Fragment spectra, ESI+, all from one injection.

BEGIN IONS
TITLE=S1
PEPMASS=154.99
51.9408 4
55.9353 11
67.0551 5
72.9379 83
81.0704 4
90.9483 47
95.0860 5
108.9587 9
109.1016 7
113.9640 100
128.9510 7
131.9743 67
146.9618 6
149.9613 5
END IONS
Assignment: Reads as inorganic or metal-containing ion. Elutes at 2.5 min.

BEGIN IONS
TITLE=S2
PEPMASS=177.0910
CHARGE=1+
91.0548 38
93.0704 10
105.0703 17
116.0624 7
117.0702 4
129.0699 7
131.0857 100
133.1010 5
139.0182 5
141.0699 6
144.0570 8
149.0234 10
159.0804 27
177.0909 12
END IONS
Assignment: Fragments with one fitting formula: 159.0804 C11H11O+, 131.0857 C10H11+, 129.0699 C10H9+, 105.0703 C8H9+, 93.0704 C7H9+, 91.0548 C7H7+. Often a marker: 91.0548 (benzyl or tropylium); isomers are possible. Elutes at 2.5 min.

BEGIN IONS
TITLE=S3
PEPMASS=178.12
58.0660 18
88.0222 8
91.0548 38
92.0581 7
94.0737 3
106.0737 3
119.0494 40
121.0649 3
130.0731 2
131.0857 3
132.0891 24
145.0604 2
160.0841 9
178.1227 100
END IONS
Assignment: Unknown. Elutes at 2.5 min.

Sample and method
Mass spectrometer: Q Exactive Plus
Preparation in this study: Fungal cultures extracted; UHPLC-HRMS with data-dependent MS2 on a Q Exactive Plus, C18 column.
Run details: method: UHPLC-HRMS ddMS2 C18 Q Exactive Plus; run type: medium control
Title: environmental fungi dataset 01
Accession: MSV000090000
